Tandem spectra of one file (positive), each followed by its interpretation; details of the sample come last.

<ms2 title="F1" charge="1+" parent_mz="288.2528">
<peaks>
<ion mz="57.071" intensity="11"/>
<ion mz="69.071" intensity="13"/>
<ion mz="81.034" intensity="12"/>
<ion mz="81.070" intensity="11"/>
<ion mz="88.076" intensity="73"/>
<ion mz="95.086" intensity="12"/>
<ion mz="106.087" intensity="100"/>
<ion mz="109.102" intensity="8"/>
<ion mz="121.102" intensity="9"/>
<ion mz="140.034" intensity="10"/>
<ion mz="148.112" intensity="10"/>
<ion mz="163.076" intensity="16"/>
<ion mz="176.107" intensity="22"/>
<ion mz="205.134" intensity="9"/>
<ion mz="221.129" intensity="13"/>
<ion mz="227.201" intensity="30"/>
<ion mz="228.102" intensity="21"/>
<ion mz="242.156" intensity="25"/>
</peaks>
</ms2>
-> [M+H]+ of C16H33NO3; probably Lauryl diethanolamide, CCCCCCCCCCCC(=O)N(CCO)CCO or a near isomer. Estimated probability 0.77. RT = 13.4 min.
Candidates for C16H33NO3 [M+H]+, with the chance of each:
Lauryl diethanolamide, CCCCCCCCCCCC(=O)N(CCO)CCO: 77%
other: 23%
Peaks:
227.201: C14H27O2+ (C2H7NO lost)
148.112: C10H14N+
121.102: C9H13+
109.102: C8H13+
106.087: C4H12NO2+
95.086: C7H11+
88.076: C4H10NO+
81.070: C6H9+
81.034: C5H5O+
69.071: C5H9+
57.071: C4H9+

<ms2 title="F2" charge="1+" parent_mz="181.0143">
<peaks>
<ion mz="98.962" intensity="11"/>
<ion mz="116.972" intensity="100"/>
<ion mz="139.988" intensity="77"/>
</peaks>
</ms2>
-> Reads as inorganic or metal-containing ion. Estimated probability 0.80. RT = 13.4 min

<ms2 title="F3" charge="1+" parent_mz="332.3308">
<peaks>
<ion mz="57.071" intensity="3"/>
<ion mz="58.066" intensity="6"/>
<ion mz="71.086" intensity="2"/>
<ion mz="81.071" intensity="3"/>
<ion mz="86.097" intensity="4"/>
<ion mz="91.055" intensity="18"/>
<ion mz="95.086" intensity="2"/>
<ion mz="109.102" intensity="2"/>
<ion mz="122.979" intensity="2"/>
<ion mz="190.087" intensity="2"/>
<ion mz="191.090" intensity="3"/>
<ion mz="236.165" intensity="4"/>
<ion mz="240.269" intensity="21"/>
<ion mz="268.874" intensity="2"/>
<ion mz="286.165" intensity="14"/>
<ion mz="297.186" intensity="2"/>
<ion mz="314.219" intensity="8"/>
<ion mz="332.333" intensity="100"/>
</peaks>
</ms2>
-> [M]+ of C23H42N; probably Benzyl-dimethyl-tetradecylammonium, CCCCCCCCCCCCCC[N+](C)(C)Cc1ccccc1 or a near isomer. Estimated probability 0.87. RT = 13.4 min.
Candidates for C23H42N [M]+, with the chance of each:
Benzyl-dimethyl-tetradecylammonium, CCCCCCCCCCCCCC[N+](C)(C)Cc1ccccc1: 10%
other: 90%
Peaks:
332.333: precursor
240.269: C16H34N+ (C7H8 lost)
109.102: C8H13+
95.086: C7H11+
91.055: C7H7+
86.097: C5H12N+
81.071: C6H9+
71.086: C5H11+
58.066: C3H8N+
57.071: C4H9+

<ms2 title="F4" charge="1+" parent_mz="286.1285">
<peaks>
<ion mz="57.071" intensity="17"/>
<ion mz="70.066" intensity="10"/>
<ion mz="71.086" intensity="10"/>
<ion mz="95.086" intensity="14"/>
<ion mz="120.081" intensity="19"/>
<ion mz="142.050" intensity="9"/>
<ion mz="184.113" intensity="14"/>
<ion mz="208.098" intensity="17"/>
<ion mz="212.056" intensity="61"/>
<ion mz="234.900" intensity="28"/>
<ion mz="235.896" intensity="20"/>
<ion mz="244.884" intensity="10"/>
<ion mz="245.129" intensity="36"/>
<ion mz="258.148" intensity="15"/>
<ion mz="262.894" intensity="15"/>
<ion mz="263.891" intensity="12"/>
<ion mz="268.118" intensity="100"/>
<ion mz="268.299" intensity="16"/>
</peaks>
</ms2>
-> Mass differences fit H2O to 268.118. By mass alone: 120.081 C8H10N+, 95.086 C7H11+, 71.086 C5H11+, 70.066 C4H8N+, 57.071 C4H9+. RT = 13.4 min

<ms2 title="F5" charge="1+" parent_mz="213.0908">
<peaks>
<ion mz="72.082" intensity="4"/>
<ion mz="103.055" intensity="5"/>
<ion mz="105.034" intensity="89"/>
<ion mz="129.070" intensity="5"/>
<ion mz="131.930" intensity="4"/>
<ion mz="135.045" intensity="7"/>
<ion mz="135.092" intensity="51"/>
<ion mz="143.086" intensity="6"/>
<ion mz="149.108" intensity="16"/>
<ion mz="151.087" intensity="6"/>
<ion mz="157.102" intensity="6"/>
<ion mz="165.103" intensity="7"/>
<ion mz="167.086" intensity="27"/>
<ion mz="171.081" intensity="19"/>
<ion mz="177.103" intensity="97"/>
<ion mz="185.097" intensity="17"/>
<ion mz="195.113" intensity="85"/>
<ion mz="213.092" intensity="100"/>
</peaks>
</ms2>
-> Ion formula probably C14H13O2+. RT = 13.4 min

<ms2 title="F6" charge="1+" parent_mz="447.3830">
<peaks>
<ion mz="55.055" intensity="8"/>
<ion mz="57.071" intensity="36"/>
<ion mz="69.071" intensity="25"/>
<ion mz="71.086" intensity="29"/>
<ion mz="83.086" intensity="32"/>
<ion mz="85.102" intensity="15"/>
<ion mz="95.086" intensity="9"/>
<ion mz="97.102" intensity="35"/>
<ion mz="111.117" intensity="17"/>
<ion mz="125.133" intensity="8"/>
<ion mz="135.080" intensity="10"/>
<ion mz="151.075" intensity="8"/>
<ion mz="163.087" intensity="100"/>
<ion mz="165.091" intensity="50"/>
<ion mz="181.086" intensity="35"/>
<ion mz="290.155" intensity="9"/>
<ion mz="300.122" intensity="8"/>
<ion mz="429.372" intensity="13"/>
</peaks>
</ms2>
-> The ion is C29H51O3+. Estimated probability 0.98. RT = 13.4 min.
Candidates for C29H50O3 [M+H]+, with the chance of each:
Tocopherylquinone, CC1=C(C)C(=O)C(CCC(C)(O)CCCC(C)CCCC(C)CCCC(C)C)=C(C)C1=O: 23%
13-hydroxy-alpha-tocopherol, Cc1c(C)c2c(c(C)c1O)CCC(C)(CCCC(C)CCCC(C)CCCC(C)CO)O2: 11%
Cc1c(C)c2c(c(C)c1OO)CCC(C)(CCCC(C)CCCC(C)CCCC(C)C)O2: 6%
other: 60%
Peaks:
181.086: C10H13O3+
135.080: C9H11O+
125.133: C9H17+
111.117: C8H15+
97.102: C7H13+
95.086: C7H11+
85.102: C6H13+
83.086: C6H11+
71.086: C5H11+
69.071: C5H9+
57.071: C4H9+
55.055: C4H7+

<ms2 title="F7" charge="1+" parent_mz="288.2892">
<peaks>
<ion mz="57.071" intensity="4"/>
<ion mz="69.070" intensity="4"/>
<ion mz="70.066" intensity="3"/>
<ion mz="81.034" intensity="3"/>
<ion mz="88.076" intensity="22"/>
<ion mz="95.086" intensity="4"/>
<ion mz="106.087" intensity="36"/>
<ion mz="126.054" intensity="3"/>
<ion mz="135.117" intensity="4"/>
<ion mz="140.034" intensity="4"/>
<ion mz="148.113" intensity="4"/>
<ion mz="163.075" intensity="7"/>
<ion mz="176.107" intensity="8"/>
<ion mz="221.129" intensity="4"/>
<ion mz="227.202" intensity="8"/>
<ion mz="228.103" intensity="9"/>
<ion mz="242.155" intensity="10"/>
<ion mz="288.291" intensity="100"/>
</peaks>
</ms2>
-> The ion is C17H38NO2+. Estimated probability 0.99. RT = 13.4 min.
Candidates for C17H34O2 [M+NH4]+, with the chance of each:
Methyl hexadecanoate, CCCCCCCCCCCCCCCC(=O)OC: 29%
FA 17:0, CCCCCCCCCCCCCCCCC(=O)O: 12%
other: 59%
Peaks:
288.291: precursor
135.117: C10H15+
106.087: C4H12NO2+
95.086: C7H11+
88.076: C4H10NO+
70.066: C4H8N+
69.070: C5H9+
57.071: C4H9+

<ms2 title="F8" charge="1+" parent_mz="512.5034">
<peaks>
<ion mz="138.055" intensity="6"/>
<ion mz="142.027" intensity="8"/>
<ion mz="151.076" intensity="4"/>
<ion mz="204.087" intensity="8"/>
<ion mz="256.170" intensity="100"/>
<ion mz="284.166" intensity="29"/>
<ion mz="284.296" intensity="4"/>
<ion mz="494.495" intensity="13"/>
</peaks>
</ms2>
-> The ion is C32H66NO3+. RT = 13.5 min

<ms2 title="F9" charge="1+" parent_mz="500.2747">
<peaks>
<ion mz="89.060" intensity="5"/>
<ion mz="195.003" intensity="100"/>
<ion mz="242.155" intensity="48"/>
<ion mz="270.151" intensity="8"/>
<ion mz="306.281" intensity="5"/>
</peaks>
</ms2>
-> Ion C23H44NNaO7P+, likely [M+Na]+ of C23H44NO7P; structure open. Class: Glycerophospholipids. A better scan would help confirm this. Estimated probability 0.84. RT = 13.4 min.
Candidates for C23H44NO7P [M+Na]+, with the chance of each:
GP-NAE 18:2, CCCCCC=CCC=CCCCCCCCC(=O)NCCOP(=O)(O)OCC(O)CO: 19%
other: 81%
Peaks:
306.281: C20H36NO+
270.151: C17H20NO2+
242.155: C16H20NO+
195.003: C3H9NaO6P+
89.060: C4H9O2+

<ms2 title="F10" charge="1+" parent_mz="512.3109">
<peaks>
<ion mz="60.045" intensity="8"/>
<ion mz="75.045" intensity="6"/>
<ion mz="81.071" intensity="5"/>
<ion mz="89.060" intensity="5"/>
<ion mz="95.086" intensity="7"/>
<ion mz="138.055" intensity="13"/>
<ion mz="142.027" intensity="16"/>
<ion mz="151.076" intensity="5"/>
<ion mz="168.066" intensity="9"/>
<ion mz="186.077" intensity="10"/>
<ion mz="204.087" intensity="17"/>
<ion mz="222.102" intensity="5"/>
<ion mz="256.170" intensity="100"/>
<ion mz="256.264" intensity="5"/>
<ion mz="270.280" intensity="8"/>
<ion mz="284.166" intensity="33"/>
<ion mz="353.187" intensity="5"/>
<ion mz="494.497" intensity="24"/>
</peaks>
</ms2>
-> By mass alone: 168.066 C8H10NO3+, 138.055 C7H8NO2+, 95.086 C7H11+, 75.045 C3H7O2+. RT = 13.4 min

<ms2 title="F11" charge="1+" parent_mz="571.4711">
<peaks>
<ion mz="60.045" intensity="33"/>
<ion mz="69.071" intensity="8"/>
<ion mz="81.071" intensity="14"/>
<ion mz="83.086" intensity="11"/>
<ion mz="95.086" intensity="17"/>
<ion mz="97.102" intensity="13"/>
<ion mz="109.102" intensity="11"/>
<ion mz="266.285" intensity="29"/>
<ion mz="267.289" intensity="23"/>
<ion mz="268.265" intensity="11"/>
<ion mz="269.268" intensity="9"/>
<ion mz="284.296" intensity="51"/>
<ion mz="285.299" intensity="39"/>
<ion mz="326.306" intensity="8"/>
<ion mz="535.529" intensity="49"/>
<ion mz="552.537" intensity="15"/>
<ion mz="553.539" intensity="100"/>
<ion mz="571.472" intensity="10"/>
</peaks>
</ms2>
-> By mass alone: 109.102 C8H13+, 97.102 C7H13+, 95.086 C7H11+, 83.086 C6H11+, 81.071 C6H9+, 69.071 C5H9+, 60.045 C2H6NO+. RT = 13.4 min

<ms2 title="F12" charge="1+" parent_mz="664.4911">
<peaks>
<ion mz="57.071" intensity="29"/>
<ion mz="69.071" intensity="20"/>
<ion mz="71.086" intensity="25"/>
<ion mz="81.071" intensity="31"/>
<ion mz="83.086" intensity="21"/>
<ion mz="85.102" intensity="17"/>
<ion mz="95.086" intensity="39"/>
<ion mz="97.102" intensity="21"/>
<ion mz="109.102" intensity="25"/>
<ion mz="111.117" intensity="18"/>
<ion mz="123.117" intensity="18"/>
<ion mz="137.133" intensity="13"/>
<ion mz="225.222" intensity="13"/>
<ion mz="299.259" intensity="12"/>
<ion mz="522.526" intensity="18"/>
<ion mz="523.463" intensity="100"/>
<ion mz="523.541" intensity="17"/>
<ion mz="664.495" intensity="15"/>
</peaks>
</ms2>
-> Probably PE 30:0, C35H70NO8P, as [M+H]+. Estimated probability 0.74. RT = 13.4 min.
Peaks:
664.495: precursor
522.526: C34H68NO2+
299.259: C18H35O3+
225.222: C15H29O+
137.133: C10H17+
123.117: C9H15+
111.117: C8H15+
109.102: C8H13+
97.102: C7H13+
95.086: C7H11+
85.102: C6H13+
83.086: C6H11+
81.071: C6H9+
71.086: C5H11+
69.071: C5H9+
57.071: C4H9+

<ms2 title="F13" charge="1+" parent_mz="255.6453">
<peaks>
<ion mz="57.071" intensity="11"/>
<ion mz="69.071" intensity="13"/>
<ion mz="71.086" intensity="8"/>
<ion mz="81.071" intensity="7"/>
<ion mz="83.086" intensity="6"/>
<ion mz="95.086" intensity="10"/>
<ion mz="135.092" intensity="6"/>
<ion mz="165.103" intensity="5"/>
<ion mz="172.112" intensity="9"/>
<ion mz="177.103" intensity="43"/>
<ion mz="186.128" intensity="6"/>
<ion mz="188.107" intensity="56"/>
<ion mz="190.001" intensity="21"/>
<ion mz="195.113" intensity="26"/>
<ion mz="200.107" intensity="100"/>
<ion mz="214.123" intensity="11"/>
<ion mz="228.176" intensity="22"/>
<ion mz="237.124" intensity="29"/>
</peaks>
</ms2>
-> No confident match or formula. RT = 13.4 min

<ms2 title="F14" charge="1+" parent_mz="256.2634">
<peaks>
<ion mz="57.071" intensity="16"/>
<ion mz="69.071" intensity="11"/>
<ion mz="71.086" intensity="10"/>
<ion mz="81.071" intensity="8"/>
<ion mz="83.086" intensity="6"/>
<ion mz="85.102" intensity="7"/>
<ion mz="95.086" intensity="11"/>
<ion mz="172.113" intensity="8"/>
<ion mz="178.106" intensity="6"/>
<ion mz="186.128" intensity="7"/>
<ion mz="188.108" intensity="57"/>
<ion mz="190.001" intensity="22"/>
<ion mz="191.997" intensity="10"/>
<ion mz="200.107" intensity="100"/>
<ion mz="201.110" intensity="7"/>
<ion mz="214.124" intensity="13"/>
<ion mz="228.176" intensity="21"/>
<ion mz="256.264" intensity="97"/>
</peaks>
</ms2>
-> Ion formula probably C16H34NO+. This ion alone may not settle the call. RT = 13.4 min

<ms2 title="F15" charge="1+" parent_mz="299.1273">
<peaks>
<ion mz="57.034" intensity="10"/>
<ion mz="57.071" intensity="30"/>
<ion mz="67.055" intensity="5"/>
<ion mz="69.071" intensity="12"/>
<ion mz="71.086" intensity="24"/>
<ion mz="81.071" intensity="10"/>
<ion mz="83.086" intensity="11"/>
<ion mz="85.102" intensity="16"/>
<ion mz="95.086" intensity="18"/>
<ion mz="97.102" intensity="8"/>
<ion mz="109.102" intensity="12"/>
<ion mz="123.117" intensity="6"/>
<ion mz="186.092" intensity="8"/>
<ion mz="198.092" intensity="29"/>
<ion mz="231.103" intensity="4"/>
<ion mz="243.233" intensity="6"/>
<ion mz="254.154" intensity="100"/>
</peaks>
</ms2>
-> Ion formula probably C18H19O4+. Estimated probability 0.72. RT = 13.5 min.
Peaks:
231.103: C14H15O3+ (C4H4O lost)
109.102: C8H13+
97.102: C7H13+
95.086: C7H11+
85.102: C6H13+
83.086: C6H11+
81.071: C6H9+
71.086: C5H11+
69.071: C5H9+
67.055: C5H7+
57.071: C4H9+
57.034: C3H5O+

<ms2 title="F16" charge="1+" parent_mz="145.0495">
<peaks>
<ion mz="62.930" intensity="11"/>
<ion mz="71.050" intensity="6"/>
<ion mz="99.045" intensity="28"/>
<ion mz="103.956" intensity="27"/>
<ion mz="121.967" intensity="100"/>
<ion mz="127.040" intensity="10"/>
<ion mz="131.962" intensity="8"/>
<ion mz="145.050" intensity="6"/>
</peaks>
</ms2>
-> The ion is C6H9O4+. Some main peaks are unassigned, so the spectrum may be mixed. RT = 13.4 min

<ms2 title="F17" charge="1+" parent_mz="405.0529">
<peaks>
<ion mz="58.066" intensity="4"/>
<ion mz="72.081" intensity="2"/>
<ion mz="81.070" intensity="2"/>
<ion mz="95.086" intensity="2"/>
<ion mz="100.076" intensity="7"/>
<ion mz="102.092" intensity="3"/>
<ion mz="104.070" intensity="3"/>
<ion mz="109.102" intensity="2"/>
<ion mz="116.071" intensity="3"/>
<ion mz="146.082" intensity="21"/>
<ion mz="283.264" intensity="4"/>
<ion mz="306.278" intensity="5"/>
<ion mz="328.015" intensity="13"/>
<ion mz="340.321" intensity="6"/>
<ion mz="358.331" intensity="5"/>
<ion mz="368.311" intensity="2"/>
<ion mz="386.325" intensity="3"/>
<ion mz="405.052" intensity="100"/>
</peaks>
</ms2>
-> Tentative formulas, best first: C13H17N4O7S2+, score 0.10. By mass alone: 146.082 C6H12NO3+, 116.071 C5H10NO2+, 109.102 C8H13+, 104.070 C4H10NO2+, 102.092 C5H12NO+, 100.076 C5H10NO+, 95.086 C7H11+, 81.070 C6H9+, 72.081 C4H10N+, 58.066 C3H8N+. RT = 13.4 min

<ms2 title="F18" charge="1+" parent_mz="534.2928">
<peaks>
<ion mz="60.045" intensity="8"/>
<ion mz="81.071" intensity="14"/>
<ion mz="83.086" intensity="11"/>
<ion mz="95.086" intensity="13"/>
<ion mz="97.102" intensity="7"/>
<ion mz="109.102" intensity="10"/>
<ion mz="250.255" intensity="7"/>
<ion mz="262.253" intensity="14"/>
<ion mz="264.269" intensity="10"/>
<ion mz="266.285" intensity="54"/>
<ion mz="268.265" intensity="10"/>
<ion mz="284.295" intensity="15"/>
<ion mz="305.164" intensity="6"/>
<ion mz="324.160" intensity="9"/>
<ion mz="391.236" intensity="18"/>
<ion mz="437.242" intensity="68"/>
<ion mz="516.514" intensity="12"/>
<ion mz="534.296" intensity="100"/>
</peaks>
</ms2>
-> By mass alone: 109.102 C8H13+, 97.102 C7H13+, 95.086 C7H11+, 83.086 C6H11+, 81.071 C6H9+, 60.045 C2H6NO+. RT = 13.5 min

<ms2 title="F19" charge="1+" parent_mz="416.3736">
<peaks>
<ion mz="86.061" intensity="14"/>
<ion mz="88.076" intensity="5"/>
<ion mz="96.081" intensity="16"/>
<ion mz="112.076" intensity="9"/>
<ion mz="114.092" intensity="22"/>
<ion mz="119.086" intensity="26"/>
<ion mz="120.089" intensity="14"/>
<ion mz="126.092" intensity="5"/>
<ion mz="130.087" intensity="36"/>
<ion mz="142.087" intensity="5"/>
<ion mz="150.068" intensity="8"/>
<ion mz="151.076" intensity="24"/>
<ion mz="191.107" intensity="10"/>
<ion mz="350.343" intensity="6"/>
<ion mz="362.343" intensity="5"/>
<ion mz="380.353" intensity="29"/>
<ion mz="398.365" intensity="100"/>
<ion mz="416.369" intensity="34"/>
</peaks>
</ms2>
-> Probably Cer 24:0;O3, C24H49NO4, as [M+H]+. Estimated probability 0.76. RT = 13.4 min.
Peaks:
398.365: C24H48NO3+ (H2O lost)
380.353: C24H46NO2+ (2 H2O lost)
362.343: C24H44NO+ (3 H2O lost)
350.343: C23H44NO+ (CH6O3 lost)
151.076: C9H11O2+
142.087: C7H12NO2+
130.087: C6H12NO2+
126.092: C7H12NO+
119.086: C9H11+
114.092: C6H12NO+
112.076: C6H10NO+
96.081: C6H10N+
88.076: C4H10NO+
86.061: C4H8NO+

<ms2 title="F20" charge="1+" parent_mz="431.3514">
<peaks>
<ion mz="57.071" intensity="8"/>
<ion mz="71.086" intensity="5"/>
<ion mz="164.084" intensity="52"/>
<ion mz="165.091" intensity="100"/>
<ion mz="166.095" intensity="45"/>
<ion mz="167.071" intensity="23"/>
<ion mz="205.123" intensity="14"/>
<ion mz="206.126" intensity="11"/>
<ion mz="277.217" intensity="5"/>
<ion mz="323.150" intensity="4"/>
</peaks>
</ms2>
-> The ion is C28H47O3+. A better scan would help confirm this. Estimated probability 0.92. RT = 13.4 min.
Candidates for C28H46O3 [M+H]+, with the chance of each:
CC(=CCC1=C(O)C(C)=C(C)C(=O)C1=O)CCCC(C)CCCC(C)CCCC(C)C: 21%
CC1=C(C)C2=C(CCC(C)(CCCC(C)CCCC(C)CCCC(C)C)O2)C(=O)C1=O: 15%
other: 64%
Peaks:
277.217: C18H29O2+
205.123: C13H17O2+
167.071: C9H11O3+
165.091: C10H13O2+
164.084: C10H12O2+•
71.086: C5H11+
57.071: C4H9+

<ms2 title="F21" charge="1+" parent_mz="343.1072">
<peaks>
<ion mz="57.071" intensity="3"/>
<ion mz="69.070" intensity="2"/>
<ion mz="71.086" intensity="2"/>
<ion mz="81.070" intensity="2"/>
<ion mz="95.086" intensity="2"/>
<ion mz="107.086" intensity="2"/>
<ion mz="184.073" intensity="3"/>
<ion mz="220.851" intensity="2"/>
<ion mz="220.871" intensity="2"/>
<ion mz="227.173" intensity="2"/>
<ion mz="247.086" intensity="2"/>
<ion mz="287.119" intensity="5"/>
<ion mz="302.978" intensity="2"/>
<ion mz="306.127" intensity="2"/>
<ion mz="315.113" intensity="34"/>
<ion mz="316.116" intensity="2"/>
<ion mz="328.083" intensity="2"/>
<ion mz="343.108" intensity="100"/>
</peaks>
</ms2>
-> Tentative formulas, best first: C12H25O7P2+, score 0.39; C21H15N2O3+, score 0.25; C13H19N4O5S+, score 0.10. Mass differences fit CO to 315.113. By mass alone: 95.086 C7H11+, 81.070 C6H9+, 71.086 C5H11+, 57.071 C4H9+. RT = 13.4 min

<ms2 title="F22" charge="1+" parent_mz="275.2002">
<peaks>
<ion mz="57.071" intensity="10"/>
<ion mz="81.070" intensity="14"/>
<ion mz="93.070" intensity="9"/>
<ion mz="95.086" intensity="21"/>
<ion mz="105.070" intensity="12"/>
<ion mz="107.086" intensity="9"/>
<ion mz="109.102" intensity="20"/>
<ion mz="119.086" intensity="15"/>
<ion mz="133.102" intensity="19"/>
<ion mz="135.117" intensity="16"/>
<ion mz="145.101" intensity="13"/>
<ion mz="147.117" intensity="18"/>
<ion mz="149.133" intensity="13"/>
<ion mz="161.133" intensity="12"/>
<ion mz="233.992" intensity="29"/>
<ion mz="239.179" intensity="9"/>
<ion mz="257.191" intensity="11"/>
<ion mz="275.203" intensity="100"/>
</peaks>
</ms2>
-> The ion is C18H27O2+. Estimated probability 1.00. RT = 13.5 min.
Peaks:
275.203: precursor
257.191: C18H25O+ (H2O lost)
161.133: C12H17+
149.133: C11H17+
147.117: C11H15+
145.101: C11H13+
135.117: C10H15+
133.102: C10H13+
119.086: C9H11+
109.102: C8H13+
107.086: C8H11+
105.070: C8H9+
95.086: C7H11+
93.070: C7H9+
81.070: C6H9+
57.071: C4H9+

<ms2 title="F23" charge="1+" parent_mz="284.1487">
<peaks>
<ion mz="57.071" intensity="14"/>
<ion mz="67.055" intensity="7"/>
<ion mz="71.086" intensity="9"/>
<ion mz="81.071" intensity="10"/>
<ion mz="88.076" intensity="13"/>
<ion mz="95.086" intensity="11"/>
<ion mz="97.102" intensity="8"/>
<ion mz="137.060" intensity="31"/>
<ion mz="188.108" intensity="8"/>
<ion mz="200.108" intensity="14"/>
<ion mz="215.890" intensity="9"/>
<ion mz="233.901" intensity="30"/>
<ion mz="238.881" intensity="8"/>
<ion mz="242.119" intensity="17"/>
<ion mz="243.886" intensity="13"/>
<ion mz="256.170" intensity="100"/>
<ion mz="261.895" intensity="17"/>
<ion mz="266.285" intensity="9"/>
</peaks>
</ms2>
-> Ion formula probably C14H22NO5+. RT = 13.4 min

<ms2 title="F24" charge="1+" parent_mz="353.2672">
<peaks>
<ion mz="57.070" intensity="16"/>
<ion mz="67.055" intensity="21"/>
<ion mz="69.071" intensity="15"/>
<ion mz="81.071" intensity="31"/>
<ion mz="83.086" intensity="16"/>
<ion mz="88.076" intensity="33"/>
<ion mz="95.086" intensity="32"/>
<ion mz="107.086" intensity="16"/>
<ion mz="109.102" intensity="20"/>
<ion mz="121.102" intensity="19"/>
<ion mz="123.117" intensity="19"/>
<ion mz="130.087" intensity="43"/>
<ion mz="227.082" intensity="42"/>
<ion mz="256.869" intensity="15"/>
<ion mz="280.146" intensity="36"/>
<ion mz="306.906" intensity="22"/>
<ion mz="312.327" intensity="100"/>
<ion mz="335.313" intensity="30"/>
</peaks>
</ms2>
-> Ion formula probably C21H37O4+. This spectrum alone may not be enough to confirm it. RT = 13.4 min

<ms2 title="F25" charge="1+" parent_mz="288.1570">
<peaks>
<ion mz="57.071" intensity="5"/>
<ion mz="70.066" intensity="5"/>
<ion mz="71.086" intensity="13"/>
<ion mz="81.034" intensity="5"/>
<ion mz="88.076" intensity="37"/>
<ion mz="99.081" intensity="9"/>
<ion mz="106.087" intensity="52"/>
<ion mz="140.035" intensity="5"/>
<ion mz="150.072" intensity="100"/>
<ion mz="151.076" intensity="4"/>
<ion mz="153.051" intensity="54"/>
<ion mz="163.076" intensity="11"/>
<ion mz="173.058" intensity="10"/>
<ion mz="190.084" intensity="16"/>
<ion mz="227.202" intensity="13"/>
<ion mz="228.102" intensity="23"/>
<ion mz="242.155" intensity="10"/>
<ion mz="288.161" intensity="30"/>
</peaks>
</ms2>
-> By mass alone: 106.087 C4H12NO2+, 99.081 C6H11O+, 88.076 C4H10NO+, 81.034 C5H5O+, 71.086 C5H11+, 57.071 C4H9+. RT = 13.4 min

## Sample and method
Source given for the study: cereal vinegar sediment (food)
MS platform: Q Exactive HF-X
Preparation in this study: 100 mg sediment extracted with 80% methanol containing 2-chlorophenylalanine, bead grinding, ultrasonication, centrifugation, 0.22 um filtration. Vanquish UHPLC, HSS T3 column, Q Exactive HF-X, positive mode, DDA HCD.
Material: cereal vinegar sediment
Extract: 80% methanol
Method: positive mode, HSS T3, Q Exactive HF-X
Study: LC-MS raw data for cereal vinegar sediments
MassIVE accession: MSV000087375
